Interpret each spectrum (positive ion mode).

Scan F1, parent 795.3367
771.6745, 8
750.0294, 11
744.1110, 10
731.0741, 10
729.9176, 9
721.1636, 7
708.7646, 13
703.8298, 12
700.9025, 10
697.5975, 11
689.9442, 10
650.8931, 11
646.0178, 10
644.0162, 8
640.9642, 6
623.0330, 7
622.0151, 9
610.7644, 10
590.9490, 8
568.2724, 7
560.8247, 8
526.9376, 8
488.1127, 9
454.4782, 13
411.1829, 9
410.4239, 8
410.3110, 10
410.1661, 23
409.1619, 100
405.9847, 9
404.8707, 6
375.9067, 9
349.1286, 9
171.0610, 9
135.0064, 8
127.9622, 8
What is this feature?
Tentative composition C44H52NaO12+. Another ion of the same compound would help confirm this. tR 7.2 min.

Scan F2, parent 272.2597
272.2576, 65 "C16H34NO2+ precursor"
255.2481, 26
254.2467, 100 "C16H32NO+ (H2O lost)"
100.0747, 9 "C5H10NO+ (C11H24O lost)"
What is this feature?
Likely formula C16H33NO2 ([M+H]+, ion C16H34NO2+). A better scan would help confirm this. Confidence 0.92. tR 7.3 min.

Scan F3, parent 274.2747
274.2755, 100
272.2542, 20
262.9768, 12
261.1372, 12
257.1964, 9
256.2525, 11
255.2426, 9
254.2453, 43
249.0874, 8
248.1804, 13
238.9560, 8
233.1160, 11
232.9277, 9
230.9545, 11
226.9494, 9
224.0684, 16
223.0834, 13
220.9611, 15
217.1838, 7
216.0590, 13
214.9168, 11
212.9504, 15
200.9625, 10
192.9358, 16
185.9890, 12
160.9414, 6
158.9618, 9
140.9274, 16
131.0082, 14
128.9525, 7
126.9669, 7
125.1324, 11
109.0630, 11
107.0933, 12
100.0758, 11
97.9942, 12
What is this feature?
Tentative composition C16H36NO2+. Some main peaks are unassigned, so the spectrum may be mixed. tR 7.3 min.

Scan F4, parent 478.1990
478.1981, 100 "C26H28N3O6+ precursor"
463.2004, 13
461.2579, 11
460.1912, 19 "C26H26N3O5+ (H2O lost)"
450.2041, 16 "C25H28N3O5+ (CO lost)"
435.9810, 15
424.8620, 14
423.1817, 11 "C25H27O6+ (CHN3 lost)"
421.0963, 14
418.1976, 12
416.6647, 18
390.1778, 29
383.9600, 13
372.1717, 20 "C23H22N3O2+ (C3H6O4 lost)"
367.1568, 11
366.0822, 11
320.9644, 11
317.1501, 12
313.2070, 13
297.1210, 41 "C17H17N2O3+ (C9H11NO3 lost)"
290.9078, 15
284.9474, 12
281.1271, 14 "C17H17N2O2+ (C9H11NO4 lost)"
273.1460, 12
269.1251, 12
253.0987, 21
239.1098, 12
226.1197, 14
224.9272, 14
209.1153, 13
198.1118, 13 "C10H16NO3+"
197.1074, 11 "C13H13N2+"
188.1038, 13
175.0852, 12 "C10H11N2O+"
119.0742, 13
108.9902, 15
What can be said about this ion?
Tentative composition C26H28N3O6+. A better scan would help confirm this. Confidence 0.72. tR 7.5 min.

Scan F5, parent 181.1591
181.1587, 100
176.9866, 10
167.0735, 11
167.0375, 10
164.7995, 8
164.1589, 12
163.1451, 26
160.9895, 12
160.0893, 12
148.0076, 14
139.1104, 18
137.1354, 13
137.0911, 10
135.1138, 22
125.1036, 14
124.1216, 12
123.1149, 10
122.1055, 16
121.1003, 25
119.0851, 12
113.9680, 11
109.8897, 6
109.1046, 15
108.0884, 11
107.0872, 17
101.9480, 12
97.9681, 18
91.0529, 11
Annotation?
Tentative composition C12H21O+. Some main peaks are unassigned, so the spectrum may be mixed. tR 8.0 min.

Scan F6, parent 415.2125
415.2120, 15 "C24H31O6+ precursor"
370.1568, 5
369.2154, 4
365.2262, 5
359.1171, 5
344.0050, 4
341.9373, 4
337.9450, 5
332.9549, 5
323.2149, 5
303.8771, 4
298.1076, 4
286.9467, 5
284.9544, 4
281.1375, 7 "C15H21O5+ (C9H10O lost)"
277.1108, 4
266.9422, 5
263.1223, 5
259.0864, 4
248.8771, 5
239.8800, 5
233.9891, 5
228.8394, 7
220.0441, 6
156.0906, 4
136.0821, 4
135.0822, 19
133.0673, 10
127.0388, 6 "C6H7O3+"
120.0897, 14
119.0859, 100 "C9H11+"
117.0674, 4
112.0070, 5
111.0528, 4
107.0854, 6 "C8H11+"
95.0478, 5 "C6H7O+"
Identity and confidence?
Likely formula C24H30O6 ([M+H]+, ion C24H31O6+). Confidence 0.80. tR 8.0 min.

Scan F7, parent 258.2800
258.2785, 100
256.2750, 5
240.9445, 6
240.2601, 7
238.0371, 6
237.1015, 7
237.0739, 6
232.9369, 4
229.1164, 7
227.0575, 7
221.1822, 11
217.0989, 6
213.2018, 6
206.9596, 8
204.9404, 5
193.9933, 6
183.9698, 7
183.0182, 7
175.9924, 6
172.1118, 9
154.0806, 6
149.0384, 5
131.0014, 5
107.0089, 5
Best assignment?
Tentative composition C16H36NO+. A better scan would help confirm this. tR 8.1 min.

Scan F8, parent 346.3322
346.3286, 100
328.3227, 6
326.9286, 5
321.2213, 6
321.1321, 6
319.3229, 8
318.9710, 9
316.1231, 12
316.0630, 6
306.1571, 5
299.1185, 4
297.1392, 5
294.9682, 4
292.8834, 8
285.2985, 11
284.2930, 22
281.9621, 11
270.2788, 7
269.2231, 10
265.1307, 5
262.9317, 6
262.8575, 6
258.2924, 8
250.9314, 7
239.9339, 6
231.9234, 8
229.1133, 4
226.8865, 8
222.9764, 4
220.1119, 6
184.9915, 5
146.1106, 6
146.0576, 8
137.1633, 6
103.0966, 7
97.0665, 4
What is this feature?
Tentative composition C20H44NO3+. tR 8.2 min.

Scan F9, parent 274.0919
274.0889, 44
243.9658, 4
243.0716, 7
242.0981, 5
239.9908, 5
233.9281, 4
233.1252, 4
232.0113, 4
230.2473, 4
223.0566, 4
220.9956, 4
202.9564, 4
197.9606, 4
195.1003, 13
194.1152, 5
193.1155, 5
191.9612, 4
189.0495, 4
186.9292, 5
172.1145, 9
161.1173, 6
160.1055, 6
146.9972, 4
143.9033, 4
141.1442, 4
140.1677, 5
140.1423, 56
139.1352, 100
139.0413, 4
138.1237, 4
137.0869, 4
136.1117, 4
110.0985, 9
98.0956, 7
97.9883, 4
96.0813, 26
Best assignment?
By mass alone: 98.0956 C6H12N+, 96.0813 C6H10N+. tR 8.2 min.

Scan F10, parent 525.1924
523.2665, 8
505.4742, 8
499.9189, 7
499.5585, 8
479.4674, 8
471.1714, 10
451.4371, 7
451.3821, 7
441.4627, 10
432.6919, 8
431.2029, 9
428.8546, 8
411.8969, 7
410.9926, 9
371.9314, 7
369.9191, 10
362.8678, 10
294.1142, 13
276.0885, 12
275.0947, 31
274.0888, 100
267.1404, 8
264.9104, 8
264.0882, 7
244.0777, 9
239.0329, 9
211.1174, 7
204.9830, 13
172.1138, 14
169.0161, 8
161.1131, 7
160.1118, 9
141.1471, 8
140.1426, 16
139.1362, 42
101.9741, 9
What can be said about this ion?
By mass alone: 140.1426 C9H18N+. tR 8.2 min.

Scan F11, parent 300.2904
300.2889, 72 "C18H38NO2+ precursor"
295.7413, 4
293.1255, 5
284.2900, 6
283.2809, 23
283.1699, 5
282.3333, 4
282.2783, 100 "C18H36NO+ (H2O lost)"
281.2742, 5
281.1073, 5
280.8371, 4
279.1022, 4
275.2587, 4
265.1277, 3
257.2493, 3
252.2574, 5
250.9379, 4
247.1189, 5
244.1215, 6
240.2593, 7
239.1623, 7
211.1407, 6
211.1175, 5
203.0955, 4
198.1036, 5
183.9941, 8
172.9457, 5
170.1098, 5
168.9257, 5
158.9255, 6
150.0533, 5
145.1020, 5
138.9546, 4
104.0669, 5
101.0798, 4
100.0759, 8 "C5H10NO+"
What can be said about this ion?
Likely formula C18H37NO2 ([M+H]+, ion C18H38NO2+). Confidence 0.90. tR 8.3 min.

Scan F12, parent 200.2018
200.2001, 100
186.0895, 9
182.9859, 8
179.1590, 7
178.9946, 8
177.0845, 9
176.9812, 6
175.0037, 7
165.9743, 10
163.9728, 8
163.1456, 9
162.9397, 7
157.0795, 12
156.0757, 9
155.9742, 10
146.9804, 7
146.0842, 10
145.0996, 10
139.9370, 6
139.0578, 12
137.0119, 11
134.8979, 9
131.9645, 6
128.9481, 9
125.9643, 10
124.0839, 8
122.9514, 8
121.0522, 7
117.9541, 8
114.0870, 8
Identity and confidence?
Tentative composition C12H26NO+. tR 8.6 min.

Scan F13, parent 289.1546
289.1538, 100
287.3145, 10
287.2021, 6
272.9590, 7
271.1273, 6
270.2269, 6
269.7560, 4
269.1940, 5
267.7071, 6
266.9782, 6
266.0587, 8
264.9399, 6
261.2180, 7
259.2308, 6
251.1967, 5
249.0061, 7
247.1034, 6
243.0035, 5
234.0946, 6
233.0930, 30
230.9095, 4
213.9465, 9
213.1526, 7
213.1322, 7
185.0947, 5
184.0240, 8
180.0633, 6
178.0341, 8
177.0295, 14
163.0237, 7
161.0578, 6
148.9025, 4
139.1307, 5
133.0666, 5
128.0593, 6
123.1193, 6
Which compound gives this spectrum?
Tentative composition C12H27NaO4P+. A better scan would help confirm this. tR 8.9 min.

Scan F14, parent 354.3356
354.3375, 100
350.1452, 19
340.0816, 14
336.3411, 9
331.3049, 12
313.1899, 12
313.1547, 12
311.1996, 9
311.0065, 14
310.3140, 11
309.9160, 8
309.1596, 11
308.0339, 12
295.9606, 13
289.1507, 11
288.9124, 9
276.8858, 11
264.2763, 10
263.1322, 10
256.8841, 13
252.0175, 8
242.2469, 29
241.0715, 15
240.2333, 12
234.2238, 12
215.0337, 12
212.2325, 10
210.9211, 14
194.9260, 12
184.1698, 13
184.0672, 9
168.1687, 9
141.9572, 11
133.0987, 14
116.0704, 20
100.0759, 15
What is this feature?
Tentative composition C22H44NO2+. A better scan would help confirm this. Some main peaks are unassigned, so the spectrum may be mixed. tR 8.9 min.

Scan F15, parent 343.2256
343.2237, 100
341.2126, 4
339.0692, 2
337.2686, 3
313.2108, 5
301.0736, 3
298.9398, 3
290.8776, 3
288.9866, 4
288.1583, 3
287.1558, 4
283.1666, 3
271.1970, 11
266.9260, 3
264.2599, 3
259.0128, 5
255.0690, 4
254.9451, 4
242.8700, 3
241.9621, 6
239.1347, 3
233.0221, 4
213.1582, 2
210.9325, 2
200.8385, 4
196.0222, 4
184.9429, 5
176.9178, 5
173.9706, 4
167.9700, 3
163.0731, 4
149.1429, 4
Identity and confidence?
Tentative composition C20H32NaO3+. Another ion of the same compound would help confirm this. tR 9.0 min.

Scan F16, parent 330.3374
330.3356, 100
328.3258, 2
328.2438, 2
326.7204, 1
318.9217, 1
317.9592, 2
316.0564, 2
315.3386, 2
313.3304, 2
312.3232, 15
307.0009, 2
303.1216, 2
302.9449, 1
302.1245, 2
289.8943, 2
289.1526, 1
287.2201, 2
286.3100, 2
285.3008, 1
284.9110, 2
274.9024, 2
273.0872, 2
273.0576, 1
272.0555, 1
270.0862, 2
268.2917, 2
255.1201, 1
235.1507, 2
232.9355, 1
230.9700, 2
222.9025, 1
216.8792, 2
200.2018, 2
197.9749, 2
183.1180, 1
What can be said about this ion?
Tentative composition C20H44NO2+. tR 9.0 min.

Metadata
Source: Streptococcus gordonii
MS platform: maXis
Material: biofilm extract
Study: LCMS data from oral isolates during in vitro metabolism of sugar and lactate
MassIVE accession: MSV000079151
